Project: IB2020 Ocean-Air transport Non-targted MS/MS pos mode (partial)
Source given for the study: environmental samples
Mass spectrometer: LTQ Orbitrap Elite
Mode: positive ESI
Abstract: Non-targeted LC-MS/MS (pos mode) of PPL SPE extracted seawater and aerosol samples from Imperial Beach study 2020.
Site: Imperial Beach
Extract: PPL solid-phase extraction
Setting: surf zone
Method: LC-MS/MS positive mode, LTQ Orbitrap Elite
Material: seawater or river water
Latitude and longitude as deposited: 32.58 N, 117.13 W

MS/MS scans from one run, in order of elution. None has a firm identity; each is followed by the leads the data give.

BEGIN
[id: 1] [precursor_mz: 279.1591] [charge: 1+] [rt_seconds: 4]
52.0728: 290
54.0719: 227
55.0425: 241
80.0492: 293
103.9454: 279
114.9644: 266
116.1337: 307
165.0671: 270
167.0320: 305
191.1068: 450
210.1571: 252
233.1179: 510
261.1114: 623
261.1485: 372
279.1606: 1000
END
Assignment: Composition C16H23O4+; not identified further. This scan alone may not settle the call.

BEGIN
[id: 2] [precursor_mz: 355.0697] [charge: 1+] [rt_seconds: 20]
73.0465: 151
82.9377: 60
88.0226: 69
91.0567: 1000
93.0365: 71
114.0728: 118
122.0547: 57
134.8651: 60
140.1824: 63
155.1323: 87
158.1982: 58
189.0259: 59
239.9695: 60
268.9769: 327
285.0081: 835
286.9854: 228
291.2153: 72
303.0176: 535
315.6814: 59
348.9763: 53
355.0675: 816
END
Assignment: Reads as siloxane background ion.

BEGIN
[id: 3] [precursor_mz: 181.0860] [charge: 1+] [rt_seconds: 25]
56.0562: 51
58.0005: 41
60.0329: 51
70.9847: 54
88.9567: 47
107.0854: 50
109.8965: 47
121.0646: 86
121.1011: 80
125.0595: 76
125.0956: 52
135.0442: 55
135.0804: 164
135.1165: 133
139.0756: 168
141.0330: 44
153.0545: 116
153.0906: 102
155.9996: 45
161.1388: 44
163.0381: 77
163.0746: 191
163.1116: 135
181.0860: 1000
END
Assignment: Ion C10H13O3+, likely [M+H]+ of C10H12O3; structure open.
Peak formulas, by exact mass: 107.0854: C8H11+ loss of C2H2O3; 121.0646: C8H9O+ loss of C2H4O2; 125.0595: C7H9O2+ loss of C3H4O; 125.0956: C8H13O+ loss of C2O2; 135.0442: C8H7O2+ loss of C2H6O; 135.0804: C9H11O+ loss of CH2O2; 139.0756: C8H11O2+ loss of C2H2O; 153.0545: C8H9O3+ loss of C2H4; 153.0906: C9H13O2+ loss of CO; 163.0746: C10H11O2+ loss of H2O; 181.0860: C10H13O3+ (precursor)
Candidates for C10H12O3 [M+H]+, with the chance of each: COc1ccc(CCC(=O)O)cc1 0.11; none of these 0.89

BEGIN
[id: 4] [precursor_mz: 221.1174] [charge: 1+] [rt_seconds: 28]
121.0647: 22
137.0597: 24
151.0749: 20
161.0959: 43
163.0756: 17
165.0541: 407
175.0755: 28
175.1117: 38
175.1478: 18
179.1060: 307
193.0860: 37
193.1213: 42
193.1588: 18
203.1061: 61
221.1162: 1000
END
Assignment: Ion C13H17O3+, likely [M+H]+ of C13H16O3; structure open.
Peak formulas, by exact mass: 121.0647: C8H9O+; 137.0597: C8H9O2+ loss of C5H8O; 151.0749: C9H11O2+ loss of C4H6O; 161.0959: C11H13O+ loss of C2H4O2; 165.0541: C9H9O3+ loss of C4H8; 175.1117: C12H15O+ loss of CH2O2; 179.1060: C11H15O2+ loss of C2H2O; 193.0860: C11H13O3+ loss of C2H4; 193.1213: C12H17O2+ loss of CO; 203.1061: C13H15O2+ loss of H2O; 221.1162: C13H17O3+ (precursor)

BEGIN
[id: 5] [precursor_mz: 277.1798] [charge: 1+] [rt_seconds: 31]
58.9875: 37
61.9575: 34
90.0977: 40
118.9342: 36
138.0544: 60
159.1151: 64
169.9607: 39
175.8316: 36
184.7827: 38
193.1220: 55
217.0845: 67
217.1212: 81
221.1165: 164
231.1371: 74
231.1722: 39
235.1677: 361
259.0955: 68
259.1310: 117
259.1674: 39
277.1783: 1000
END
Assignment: Tentative composition C17H25O3+. This scan alone may not settle the call.
Peak formulas, by exact mass: 159.1151: C12H15+; 193.1220: C12H17O2+ loss of C5H8O; 217.1212: C14H17O2+ loss of C3H8O; 221.1165: C13H17O3+ loss of C4H8; 231.1371: C15H19O2+ loss of C2H6O; 235.1677: C15H23O2+ loss of C2H2O; 259.1674: C17H23O2+ loss of H2O; 277.1783: C17H25O3+ (precursor)

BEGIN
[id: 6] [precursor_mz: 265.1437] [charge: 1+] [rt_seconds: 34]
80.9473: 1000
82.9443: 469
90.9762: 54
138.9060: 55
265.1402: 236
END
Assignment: Tentative composition C15H21O4+. This scan alone may not settle the call. Some main peaks are unassigned, so the spectrum may be mixed.

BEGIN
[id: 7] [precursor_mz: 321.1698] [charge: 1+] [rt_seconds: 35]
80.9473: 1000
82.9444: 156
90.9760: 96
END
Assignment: Tentative composition C18H25O5+. This scan alone may not settle the call.

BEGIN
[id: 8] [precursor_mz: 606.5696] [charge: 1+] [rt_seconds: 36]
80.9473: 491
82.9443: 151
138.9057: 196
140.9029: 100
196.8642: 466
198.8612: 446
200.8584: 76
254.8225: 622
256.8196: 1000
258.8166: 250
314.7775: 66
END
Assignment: Reads as inorganic or metal-containing ion.

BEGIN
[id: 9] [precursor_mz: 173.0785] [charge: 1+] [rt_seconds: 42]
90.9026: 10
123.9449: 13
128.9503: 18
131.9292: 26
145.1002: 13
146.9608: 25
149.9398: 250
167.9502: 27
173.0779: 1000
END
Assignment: Tentative composition C6H14NaO4+.

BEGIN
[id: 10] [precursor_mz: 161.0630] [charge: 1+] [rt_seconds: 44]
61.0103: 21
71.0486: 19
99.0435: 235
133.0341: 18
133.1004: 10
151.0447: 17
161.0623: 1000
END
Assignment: Tentative composition C7H13O2S+. This scan alone may not settle the call.
Peak formulas, by exact mass: 61.0103: C2H5S+; 71.0486: C4H7O+ loss of C3H6OS; 99.0435: C5H7O2+ loss of C2H6S; 161.0623: C7H13O2S+ (precursor)
Candidates for C7H13O2S [M]+, with the chance of each: [(E)-4-methoxy-4-oxobut-2-enyl]-dimethylsulfanium, COC(=O)C=CC[S+](C)C 0.07; C=C(C[S+](C)C)C(=O)OC (in silico) 0.04; CC(=O)C(=O)CC[S+](C)C (in silico) 0.03; none of these 0.86

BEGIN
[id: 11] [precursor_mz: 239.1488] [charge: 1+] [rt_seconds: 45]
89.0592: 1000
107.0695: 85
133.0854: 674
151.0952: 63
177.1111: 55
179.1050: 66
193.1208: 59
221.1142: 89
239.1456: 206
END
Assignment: Likely pentaethylene glycol, OCCOCCOCCOCCOCCO or a close isomer (C10H22O6, [M+H]+).
Peak formulas, by exact mass: 89.0592: C4H9O2+; 107.0695: C4H11O3+; 133.0854: C6H13O3+; 151.0952: C6H15O4+ loss of C4H8O2; 177.1111: C8H17O4+ loss of C2H6O2; 239.1456: C10H23O6+ (precursor)
Candidates for C10H22O6 [M+H]+, with the chance of each: pentaethylene glycol, OCCOCCOCCOCCOCCO 0.49; none of these 0.51

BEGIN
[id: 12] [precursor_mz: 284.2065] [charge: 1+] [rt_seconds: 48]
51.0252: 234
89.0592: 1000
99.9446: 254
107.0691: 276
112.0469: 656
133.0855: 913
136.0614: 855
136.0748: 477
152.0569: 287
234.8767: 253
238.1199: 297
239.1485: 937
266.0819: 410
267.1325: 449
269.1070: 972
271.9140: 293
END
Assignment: Composition C12H30NO6+; not identified further. This scan alone may not settle the call.

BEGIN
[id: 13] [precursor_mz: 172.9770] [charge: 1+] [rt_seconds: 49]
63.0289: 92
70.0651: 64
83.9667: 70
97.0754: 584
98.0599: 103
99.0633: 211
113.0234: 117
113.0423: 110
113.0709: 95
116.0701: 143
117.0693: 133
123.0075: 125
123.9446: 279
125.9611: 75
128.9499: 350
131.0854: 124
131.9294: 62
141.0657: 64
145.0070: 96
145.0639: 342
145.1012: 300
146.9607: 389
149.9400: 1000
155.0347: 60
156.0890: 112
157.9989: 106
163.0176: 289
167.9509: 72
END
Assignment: Probably not a sample metabolite as such: iron adduct ion, FeC5H6N2Na+.

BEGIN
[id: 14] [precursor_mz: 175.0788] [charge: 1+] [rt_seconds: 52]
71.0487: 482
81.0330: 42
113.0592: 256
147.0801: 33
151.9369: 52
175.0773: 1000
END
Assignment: Tentative composition C8H15O2S+.
Peak formulas, by exact mass: 71.0487: C4H7O+; 81.0330: C5H5O+ loss of C3H10OS; 113.0592: C6H9O2+ loss of C2H6S; 175.0773: C8H15O2S+ (precursor)

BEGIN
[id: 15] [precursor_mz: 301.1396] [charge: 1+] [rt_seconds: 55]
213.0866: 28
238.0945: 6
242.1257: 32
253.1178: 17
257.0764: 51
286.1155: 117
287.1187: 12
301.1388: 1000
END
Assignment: Ion C13H21N2O6+, likely [M+H]+ of C13H20N2O6; structure open.
Peak formulas, by exact mass: 213.0866: C9H13N2O4+ loss of C4H8O2; 242.1257: C11H18N2O4+•; 253.1178: C12H17N2O4+ loss of CH4O2; 257.0764: C10H13N2O6+ loss of C3H8; 286.1155: C12H18N2O6+•; 301.1388: C13H21N2O6+ (precursor)

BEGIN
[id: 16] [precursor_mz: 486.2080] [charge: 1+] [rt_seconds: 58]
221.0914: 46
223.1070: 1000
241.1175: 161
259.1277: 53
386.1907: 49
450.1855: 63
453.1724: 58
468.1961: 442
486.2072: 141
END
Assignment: Tentative composition C21H32N3O10+.
Peak formulas, by exact mass: 221.0914: C11H13N2O3+; 223.1070: C11H15N2O3+; 241.1175: C11H17N2O4+; 259.1277: C11H19N2O5+; 386.1907: C17H28N3O7+; 450.1855: C21H28N3O8+ loss of 2 H2O; 468.1961: C21H30N3O9+ loss of H2O; 486.2072: C21H32N3O10+ (precursor)

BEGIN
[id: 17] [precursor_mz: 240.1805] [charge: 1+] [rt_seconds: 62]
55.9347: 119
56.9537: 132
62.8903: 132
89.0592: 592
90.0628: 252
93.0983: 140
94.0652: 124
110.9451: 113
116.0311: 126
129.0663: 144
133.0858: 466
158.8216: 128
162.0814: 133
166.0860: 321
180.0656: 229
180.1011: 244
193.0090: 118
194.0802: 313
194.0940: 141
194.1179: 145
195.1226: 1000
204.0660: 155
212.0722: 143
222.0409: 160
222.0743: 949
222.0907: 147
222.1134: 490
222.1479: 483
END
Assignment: [M+NH4]+ of C10H22O5; best candidate, uncertain: 3,6,9,12-Tetraoxatetradecan-1-ol, CCOCCOCCOCCOCCO.

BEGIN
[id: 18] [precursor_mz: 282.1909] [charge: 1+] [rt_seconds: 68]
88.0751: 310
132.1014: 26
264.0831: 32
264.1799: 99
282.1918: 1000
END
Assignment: Tentative formulas, best first: C12H28NO6+ (score 0.93, explains 43%). Top candidate: [M+H]+ of C12H27NO6. If C12H28NO6+: main product ions: 264.1799 C12H26NO5+, 132.1014 C6H14NO2+, 88.0751 C4H10NO+. Mass differences fit H2O to 264.1799.

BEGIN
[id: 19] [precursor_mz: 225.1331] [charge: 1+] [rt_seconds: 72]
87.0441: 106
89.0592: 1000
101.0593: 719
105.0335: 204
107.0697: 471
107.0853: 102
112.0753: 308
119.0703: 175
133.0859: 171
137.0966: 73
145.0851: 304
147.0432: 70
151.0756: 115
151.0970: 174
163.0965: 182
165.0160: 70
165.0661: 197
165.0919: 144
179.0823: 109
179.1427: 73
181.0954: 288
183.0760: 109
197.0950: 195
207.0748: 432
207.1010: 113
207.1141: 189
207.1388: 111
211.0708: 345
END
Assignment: Fragments with one fitting formula: 163.0965 C8H11N4+, 151.0970 C7H11N4+, 112.0753 C6H10NO+, 107.0697 C4H11O3+, 89.0592 C4H9O2+. Possible markers: 89.0592 (polyethylene glycol unit).
